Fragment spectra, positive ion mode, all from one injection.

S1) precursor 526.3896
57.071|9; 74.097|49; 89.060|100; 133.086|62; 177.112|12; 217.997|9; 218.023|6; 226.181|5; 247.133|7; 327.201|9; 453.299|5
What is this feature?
Low-mass fragments fit 133.086 C6H13O3+, 89.060 C4H9O2+, 74.097 C4H12N+. Commonly read as 133.086 (polyethylene glycol unit), 89.060 (polyethylene glycol unit), though other structures fit. It comes off at 10.8 min.

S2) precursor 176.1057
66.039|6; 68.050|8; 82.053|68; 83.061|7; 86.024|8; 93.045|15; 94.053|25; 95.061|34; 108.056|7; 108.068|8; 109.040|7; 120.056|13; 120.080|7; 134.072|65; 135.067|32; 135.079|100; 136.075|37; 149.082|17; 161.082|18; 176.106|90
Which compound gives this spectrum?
Low-mass fragments fit 161.082 C8H9N4+, 149.082 C7H9N4+, 135.067 C6H7N4+, 134.072 C7H8N3+, 120.056 C6H6N3+, 108.056 C5H6N3+. It comes off at 11.2 min.

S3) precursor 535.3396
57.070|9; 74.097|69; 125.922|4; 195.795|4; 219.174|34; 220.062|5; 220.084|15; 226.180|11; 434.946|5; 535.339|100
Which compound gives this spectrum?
Low-mass fragments fit 74.097 C4H12N+, 57.070 C4H9+. It comes off at 10.6 min.

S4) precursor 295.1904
57.071|100 [C4H9+]; 69.070|3; 90.977|6; 95.086|3; 119.086|11 [C9H11+ (loss of C8H16O4)]; 133.101|14 [C10H13+ (loss of C7H14O4)]; 135.044|4 [C8H7O2+ (loss of C9H20O2)]; 137.060|4; 147.117|5 [C11H15+ (loss of C6H12O4)]; 151.112|4 [C10H15O+ (loss of C7H12O3)]; 153.054|3; 161.096|18 [C11H13O+ (loss of C6H14O3)]; 175.112|13 [C12H15O+ (loss of C5H12O3)]; 179.107|34 [C11H15O2+ (loss of C6H12O2)]; 193.122|13 [C12H17O2+ (loss of C5H10O2)]; 203.106|9; 216.926|5; 221.117|21 [C13H17O3+ (loss of C4H10O)]; 235.170|5 [C15H23O2+ (loss of C2H4O2)]; 239.128|70 [C13H19O4+ (loss of C4H8)]; 277.181|10 [C17H25O3+ (loss of H2O)]; 295.190|100 [C17H27O4+ (precursor)]
Identity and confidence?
Tentatively CC(C)(C)C1=CC(O)(CCC(=O)O)C=C(C(C)(C)C)C1=O or a related isomer (C17H26O4, [M+H]+). Estimated probability 0.56. It comes off at 10.6 min.
Candidates for C17H26O4 [M+H]+, with the chance of each: CC(C)(C)C1=CC(O)(CCC(=O)O)C=C(C(C)(C)C)C1=O, p=0.24; not listed, p=0.76

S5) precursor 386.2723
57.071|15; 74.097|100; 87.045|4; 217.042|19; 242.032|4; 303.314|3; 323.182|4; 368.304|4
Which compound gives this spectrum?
Formula candidates: C21H40NO3S+ (score 0.55, explains 41%). Top candidate: [M+H]+ of C21H39NO3S. Assuming C21H40NO3S+: peaks explained: 74.097 C4H12N+, 57.071 C4H9+. It comes off at 11.0 min.

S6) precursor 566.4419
57.071|11 [C4H9+]; 74.097|100 [C4H12N+]; 217.266|11
What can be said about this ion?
Ion formula probably C33H60NO6+. Estimated probability 0.51. It comes off at 11.0 min.

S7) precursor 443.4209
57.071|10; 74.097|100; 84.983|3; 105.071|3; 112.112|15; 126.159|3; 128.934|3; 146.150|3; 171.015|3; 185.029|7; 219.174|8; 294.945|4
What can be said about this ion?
Low-mass fragments fit 112.112 C7H14N+, 74.097 C4H12N+. Formula candidates: C26H55N2O3+ (score 0.43, explains 39%). It comes off at 11.0 min.

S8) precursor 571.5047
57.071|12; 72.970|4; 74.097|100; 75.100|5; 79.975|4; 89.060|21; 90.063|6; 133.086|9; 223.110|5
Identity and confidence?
Formula candidates: C33H67N2O5+ (score 0.82, explains 66%). Assuming C33H67N2O5+: assigned ions: 74.097 C4H12N+, 57.071 C4H9+. It comes off at 11.2 min.

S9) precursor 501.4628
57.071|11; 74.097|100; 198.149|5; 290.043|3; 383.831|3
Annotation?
Low-mass fragments fit 74.097 C4H12N+. Formula candidates: C29H61N2O4+ (score 0.14, explains 63%). It comes off at 11.1 min.

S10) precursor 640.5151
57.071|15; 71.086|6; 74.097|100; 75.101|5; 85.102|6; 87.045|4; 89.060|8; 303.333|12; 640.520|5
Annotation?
Formula candidates: C37H70NO7+ (score 0.72, explains 60%). Assuming C37H70NO7+: fragments: 87.045 C4H7O2+, 85.102 C6H13+, 74.097 C4H12N+, 71.086 C5H11+, 57.071 C4H9+. It comes off at 11.2 min.

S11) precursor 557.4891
57.071|12 [C4H9+]; 74.097|100 [C4H12N+]; 89.060|4; 217.169|13; 303.318|4
What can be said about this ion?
Ion formula probably C32H65N2O5+. This ion alone may not settle the call. Estimated probability 0.82. It comes off at 11.0 min.

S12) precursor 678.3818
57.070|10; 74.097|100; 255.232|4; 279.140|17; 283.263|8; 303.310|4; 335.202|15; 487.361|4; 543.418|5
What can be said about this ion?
Low-mass fragments fit 74.097 C4H12N+, 57.070 C4H9+. It comes off at 11.1 min.

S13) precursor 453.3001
57.071|14 [C4H9+]; 163.112|15 [C11H15O+]; 191.070|6 [C11H11O3+]; 191.143|7 [C13H19O+]; 192.078|4; 205.086|3; 219.139|7 [C14H19O2+]; 219.174|18 [C15H23O+]; 247.133|100 [C15H19O3+]; 341.175|5 [C21H25O4+ (loss of C8H16)]; 397.237|20; 453.301|50 [C29H41O4+ (precursor)]
Which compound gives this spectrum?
Ion C29H41O4+, likely [M+H]+ of C29H40O4; structure open. Estimated probability 0.81. It comes off at 10.8 min.

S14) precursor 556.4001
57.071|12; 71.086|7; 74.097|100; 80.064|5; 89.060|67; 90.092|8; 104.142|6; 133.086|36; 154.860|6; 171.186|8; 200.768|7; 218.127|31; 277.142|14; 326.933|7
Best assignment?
Low-mass fragments fit 171.186 C10H23N2+, 133.086 C6H13O3+, 90.092 C4H12NO+, 89.060 C4H9O2+, 74.097 C4H12N+, 71.086 C5H11+. Commonly read as 133.086 (polyethylene glycol unit), 89.060 (polyethylene glycol unit), though other structures fit. It comes off at 10.8 min.

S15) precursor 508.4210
57.070|10 [C4H9+]; 74.097|100 [C4H12N+]; 216.764|4; 216.790|17; 285.329|3; 303.331|8
Best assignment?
Ion formula probably C27H58NO7+. This ion alone may not settle the call. Estimated probability 0.83. It comes off at 10.8 min.

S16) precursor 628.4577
57.071|12 [C4H9+]; 74.097|100 [C4H12N+]; 75.101|3; 87.045|3; 89.060|28; 133.086|13; 177.111|4; 217.222|6; 217.247|9; 303.325|4
Annotation?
Ion formula probably C38H62NO6+. This ion alone may not settle the call. Estimated probability 0.64. It comes off at 11.0 min.

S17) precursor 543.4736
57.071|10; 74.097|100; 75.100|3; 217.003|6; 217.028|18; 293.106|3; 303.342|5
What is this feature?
Low-mass fragments fit 74.097 C4H12N+. Formula candidates: C31H63N2O5+ (score 0.14, explains 46%). It comes off at 10.9 min.

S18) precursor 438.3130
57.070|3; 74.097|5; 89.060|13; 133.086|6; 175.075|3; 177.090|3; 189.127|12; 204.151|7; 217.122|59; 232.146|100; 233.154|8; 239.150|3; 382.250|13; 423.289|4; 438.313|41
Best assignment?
Low-mass fragments fit 133.086 C6H13O3+, 89.060 C4H9O2+, 74.097 C4H12N+. It comes off at 10.9 min.

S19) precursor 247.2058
69.070|23 [C5H9+ (loss of C12H18O)]; 81.070|15 [C6H9+ (loss of C11H18O)]; 93.070|11 [C7H9+ (loss of C10H18O)]; 95.086|22 [C7H11+ (loss of C10H16O)]; 107.086|17 [C8H11+ (loss of C9H16O)]; 109.101|18 [C8H13+ (loss of C9H14O)]; 119.086|16 [C9H11+ (loss of C8H16O)]; 121.102|32 [C9H13+ (loss of C8H14O)]; 123.081|33 [C8H11O+ (loss of C9H16)]; 123.117|12 [C9H15+ (loss of C8H12O)]; 124.087|71; 133.101|19 [C10H13+ (loss of C7H14O)]; 135.080|13 [C9H11O+ (loss of C8H16)]; 135.117|14 [C10H15+ (loss of C7H12O)]; 147.117|14 [C11H15+ (loss of C6H12O)]; 149.133|13 [C11H17+ (loss of C6H10O)]; 151.112|9 [C10H15O+ (loss of C7H12)]; 159.117|18 [C12H15+ (loss of C5H12O)]; 161.133|17 [C12H17+ (loss of C5H10O)]; 163.112|32 [C11H15O+ (loss of C6H12)]; 165.127|16 [C11H17O+ (loss of C6H10)]; 173.133|22 [C13H17+ (loss of C4H10O)]; 177.164|9 [C13H21+ (loss of C4H6O)]; 187.148|10 [C14H19+ (loss of C3H8O)]; 189.165|17 [C14H21+ (loss of C3H6O)]; 221.195|9; 229.195|49 [C17H25+ (loss of H2O)]; 247.206|100 [C17H27O+ (precursor)]
Annotation?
Composition C17H27O+; not identified further. Likely class: Prenol lipids. Estimated probability 1.00. It comes off at 10.7 min.
Candidates for C17H26O [M+H]+, with the chance of each: Acetylcedrene, CC(=O)C1=C(C)C2CC3(C1)C(C)CCC3C2(C)C, p=0.09; C=C1CCC23CC1C(C)(C)C2C(C(C)=O)CC3C, p=0.04; not listed, p=0.87

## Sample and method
Acquired on: Q Exactive HF
Run type: blank
Data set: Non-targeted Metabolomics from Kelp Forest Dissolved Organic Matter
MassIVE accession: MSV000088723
